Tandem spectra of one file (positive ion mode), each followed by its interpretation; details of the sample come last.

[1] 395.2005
m/z 67.0552: 32, 79.0552: 66 C6H7+, 81.0710: 38, 91.0553: 57 C7H7+, 93.0710: 61 C7H9+, 95.0868: 45 C7H11+, 99.0815: 27, 105.0713: 75, 107.0504: 62 C7H7O+, 107.0868: 34, 113.0973: 32, 117.0712: 35, 119.0871: 47, 120.0825: 82, 137.0612: 33, 165.0201: 99, 179.0967: 28, 198.0941: 49, 212.1102: 84, 226.1251: 69, 254.1203: 74, 257.1084: 43, 271.1238: 119, 272.1316: 999 C19H16N2+•, 295.1758: 27, 313.1857: 71, 331.1987: 51, 395.2000: 120 C23H27N2O4+ precursor
Assignment: Ion formula probably C23H27N2O4+. A better scan would help confirm this. Elutes at 5.5 min.

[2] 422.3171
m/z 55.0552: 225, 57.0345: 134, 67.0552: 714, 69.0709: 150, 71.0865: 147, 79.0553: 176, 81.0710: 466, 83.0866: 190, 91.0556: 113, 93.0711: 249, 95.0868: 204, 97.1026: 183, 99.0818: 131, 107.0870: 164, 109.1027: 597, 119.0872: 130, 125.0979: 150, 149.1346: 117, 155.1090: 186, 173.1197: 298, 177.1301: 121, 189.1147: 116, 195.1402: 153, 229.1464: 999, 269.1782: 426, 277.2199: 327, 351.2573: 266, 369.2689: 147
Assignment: By mass alone: 99.0818 C6H11O+, 95.0868 C7H11+, 93.0711 C7H9+, 91.0556 C7H7+, 83.0866 C6H11+, 81.0710 C6H9+, 79.0553 C6H7+, 71.0865 C5H11+, 69.0709 C5H9+, 67.0552 C5H7+, 57.0345 C3H5O+, 55.0552 C4H7+. Formula: undetermined. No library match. Elutes at 5.5 min.

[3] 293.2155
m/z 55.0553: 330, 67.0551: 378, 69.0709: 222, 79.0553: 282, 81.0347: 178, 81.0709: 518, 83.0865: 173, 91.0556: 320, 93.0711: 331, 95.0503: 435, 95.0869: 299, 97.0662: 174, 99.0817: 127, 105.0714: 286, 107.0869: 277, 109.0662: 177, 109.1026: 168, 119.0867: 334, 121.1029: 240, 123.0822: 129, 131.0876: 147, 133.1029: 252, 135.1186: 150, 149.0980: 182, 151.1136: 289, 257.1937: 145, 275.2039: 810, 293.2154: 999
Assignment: Neutral losses: H2O to 275.2039, 2 H2O to 257.1937. By mass alone: 93.0711 C7H9+, 91.0556 C7H7+, 83.0865 C6H11+, 81.0709 C6H9+, 81.0347 C5H5O+, 79.0553 C6H7+, 69.0709 C5H9+, 67.0551 C5H7+, 55.0553 C4H7+. Formula: undetermined. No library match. Elutes at 5.5 min.

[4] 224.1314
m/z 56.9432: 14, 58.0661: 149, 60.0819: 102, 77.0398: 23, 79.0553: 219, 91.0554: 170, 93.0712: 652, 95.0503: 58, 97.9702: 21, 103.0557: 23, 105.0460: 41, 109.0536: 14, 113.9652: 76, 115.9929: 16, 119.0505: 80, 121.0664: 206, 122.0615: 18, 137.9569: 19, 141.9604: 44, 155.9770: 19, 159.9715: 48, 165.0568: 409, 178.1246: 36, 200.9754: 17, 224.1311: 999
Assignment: Neutral losses: C3H9N to 165.0568. By mass alone: 93.0712 C7H9+, 60.0819 C3H10N+, 58.0661 C3H8N+. Formula: undetermined. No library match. Elutes at 5.5 min.

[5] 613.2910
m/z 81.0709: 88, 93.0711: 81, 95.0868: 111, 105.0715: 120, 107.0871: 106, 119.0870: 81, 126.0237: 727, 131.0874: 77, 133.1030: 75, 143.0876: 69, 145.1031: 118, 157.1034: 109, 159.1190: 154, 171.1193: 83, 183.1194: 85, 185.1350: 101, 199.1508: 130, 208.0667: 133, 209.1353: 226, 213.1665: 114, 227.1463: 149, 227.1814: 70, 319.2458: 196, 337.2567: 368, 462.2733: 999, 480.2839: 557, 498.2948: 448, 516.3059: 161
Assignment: By mass alone: 95.0868 C7H11+, 93.0711 C7H9+, 81.0709 C6H9+. Formula: undetermined. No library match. Elutes at 5.5 min.

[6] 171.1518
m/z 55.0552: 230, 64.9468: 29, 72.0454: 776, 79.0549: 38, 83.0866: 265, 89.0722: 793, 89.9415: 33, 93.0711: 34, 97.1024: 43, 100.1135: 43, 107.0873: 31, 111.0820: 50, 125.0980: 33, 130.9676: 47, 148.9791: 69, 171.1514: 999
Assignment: By mass alone: 97.1024 C7H13+, 89.0722 C3H9N2O+, 83.0866 C6H11+, 72.0454 C3H6NO+, 55.0552 C4H7+. Formula: undetermined. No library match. Elutes at 5.6 min.

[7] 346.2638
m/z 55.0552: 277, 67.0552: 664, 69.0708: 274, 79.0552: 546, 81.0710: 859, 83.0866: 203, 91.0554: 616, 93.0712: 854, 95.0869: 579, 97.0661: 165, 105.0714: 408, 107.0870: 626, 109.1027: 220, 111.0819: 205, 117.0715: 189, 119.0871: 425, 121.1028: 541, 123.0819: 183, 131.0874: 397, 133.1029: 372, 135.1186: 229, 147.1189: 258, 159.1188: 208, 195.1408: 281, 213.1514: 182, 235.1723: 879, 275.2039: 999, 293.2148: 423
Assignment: By mass alone: 107.0870 C8H11+, 97.0661 C6H9O+, 95.0869 C7H11+, 93.0712 C7H9+, 91.0554 C7H7+, 83.0866 C6H11+, 81.0710 C6H9+, 79.0552 C6H7+, 69.0708 C5H9+, 67.0552 C5H7+, 55.0552 C4H7+. Formula: undetermined. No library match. Elutes at 5.6 min.

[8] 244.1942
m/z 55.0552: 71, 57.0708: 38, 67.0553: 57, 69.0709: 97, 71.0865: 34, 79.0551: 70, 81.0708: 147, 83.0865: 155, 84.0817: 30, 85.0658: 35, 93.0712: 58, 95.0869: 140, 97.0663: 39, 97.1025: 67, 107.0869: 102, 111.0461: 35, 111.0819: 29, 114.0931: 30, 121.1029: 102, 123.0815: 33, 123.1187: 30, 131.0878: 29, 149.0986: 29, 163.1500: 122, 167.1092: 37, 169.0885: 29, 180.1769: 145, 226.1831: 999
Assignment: Neutral losses: H2O to 226.1831, CH2O2 + H2O to 180.1769. Formula: undetermined. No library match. Elutes at 5.6 min.

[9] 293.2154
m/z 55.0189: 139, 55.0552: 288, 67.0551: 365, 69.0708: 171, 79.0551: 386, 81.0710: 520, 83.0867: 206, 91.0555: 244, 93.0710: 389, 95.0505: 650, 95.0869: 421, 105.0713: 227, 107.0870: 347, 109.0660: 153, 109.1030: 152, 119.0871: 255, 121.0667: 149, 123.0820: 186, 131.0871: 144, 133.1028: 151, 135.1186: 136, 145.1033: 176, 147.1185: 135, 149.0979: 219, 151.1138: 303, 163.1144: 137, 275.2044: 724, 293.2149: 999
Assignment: Neutral losses: H2O to 275.2044. By mass alone: 93.0710 C7H9+, 91.0555 C7H7+, 83.0867 C6H11+, 81.0710 C6H9+, 79.0551 C6H7+, 69.0708 C5H9+, 67.0551 C5H7+, 55.0552 C4H7+, 55.0189 C3H3O+. Formula candidates: C15H33O3S+, score 0.09. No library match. Elutes at 5.6 min.

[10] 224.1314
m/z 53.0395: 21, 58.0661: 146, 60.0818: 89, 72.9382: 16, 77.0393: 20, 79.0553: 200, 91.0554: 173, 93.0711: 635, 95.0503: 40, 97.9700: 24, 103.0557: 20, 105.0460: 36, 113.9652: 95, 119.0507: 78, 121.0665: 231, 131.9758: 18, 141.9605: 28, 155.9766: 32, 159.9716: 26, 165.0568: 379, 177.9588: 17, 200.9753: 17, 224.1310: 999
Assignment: Neutral losses: C3H9N to 165.0568. By mass alone: 93.0711 C7H9+, 60.0818 C3H10N+, 58.0661 C3H8N+. Formula: undetermined. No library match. Elutes at 5.6 min.

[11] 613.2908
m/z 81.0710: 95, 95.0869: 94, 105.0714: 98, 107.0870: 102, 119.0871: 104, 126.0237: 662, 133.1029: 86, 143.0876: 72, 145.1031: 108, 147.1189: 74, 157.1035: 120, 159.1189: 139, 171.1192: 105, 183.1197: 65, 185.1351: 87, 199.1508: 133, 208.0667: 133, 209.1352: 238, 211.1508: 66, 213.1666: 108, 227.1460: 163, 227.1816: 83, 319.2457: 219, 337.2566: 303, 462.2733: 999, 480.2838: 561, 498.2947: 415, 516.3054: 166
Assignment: By mass alone: 95.0869 C7H11+, 81.0710 C6H9+. Formula: undetermined. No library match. Elutes at 5.6 min.

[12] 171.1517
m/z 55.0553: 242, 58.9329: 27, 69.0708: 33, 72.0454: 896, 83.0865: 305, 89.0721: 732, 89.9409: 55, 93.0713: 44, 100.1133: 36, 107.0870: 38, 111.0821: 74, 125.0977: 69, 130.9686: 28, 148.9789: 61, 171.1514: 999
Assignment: By mass alone: 89.0721 C3H9N2O+, 83.0865 C6H11+, 72.0454 C3H6NO+, 55.0553 C4H7+. Formula: undetermined. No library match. Elutes at 5.6 min.

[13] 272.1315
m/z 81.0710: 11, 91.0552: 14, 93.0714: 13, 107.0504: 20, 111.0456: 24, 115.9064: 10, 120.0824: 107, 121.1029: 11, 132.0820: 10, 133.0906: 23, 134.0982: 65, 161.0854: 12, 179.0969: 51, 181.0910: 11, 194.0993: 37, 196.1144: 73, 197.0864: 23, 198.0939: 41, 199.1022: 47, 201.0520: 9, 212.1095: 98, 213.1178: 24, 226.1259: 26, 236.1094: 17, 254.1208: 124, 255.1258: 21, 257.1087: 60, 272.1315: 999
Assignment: Neutral losses: H2O to 254.1208, 2 H2O to 236.1094, CH2O2 to 226.1259, C2H4O2 to 212.1095. By mass alone: 132.0820 C9H10N+, 107.0504 C7H7O+, 91.0552 C7H7+, 81.0710 C6H9+. Formula: undetermined. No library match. Elutes at 5.6 min.

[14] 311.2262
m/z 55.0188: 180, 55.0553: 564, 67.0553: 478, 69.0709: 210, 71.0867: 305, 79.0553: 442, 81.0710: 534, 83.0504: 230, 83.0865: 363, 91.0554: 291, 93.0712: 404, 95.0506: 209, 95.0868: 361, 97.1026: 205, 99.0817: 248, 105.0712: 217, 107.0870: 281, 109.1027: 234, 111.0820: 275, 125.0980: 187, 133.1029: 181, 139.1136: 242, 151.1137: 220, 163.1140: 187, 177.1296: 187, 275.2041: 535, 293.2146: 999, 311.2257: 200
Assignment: Neutral losses: H2O to 293.2146, 2 H2O to 275.2041. By mass alone: 107.0870 C8H11+, 105.0712 C8H9+, 99.0817 C6H11O+, 97.1026 C7H13+, 95.0868 C7H11+, 93.0712 C7H9+, 91.0554 C7H7+, 83.0865 C6H11+, 83.0504 C5H7O+, 81.0710 C6H9+, 79.0553 C6H7+, 71.0867 C5H11+, 69.0709 C5H9+, 67.0553 C5H7+, 55.0553 C4H7+, 55.0188 C3H3O+. Formula: undetermined. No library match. Elutes at 5.6 min.

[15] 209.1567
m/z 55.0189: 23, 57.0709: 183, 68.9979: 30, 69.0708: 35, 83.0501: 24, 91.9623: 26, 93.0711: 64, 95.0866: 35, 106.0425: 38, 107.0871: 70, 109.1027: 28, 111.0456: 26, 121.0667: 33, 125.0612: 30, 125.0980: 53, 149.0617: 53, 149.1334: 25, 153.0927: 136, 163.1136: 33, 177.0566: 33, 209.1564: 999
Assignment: Neutral losses: C2H6O to 163.1136, C4H8 to 153.0927. By mass alone: 93.0711 C7H9+. Formula: undetermined. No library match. Elutes at 5.6 min.

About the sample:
Source: Mus musculus
Acquired on: Q Exactive
Study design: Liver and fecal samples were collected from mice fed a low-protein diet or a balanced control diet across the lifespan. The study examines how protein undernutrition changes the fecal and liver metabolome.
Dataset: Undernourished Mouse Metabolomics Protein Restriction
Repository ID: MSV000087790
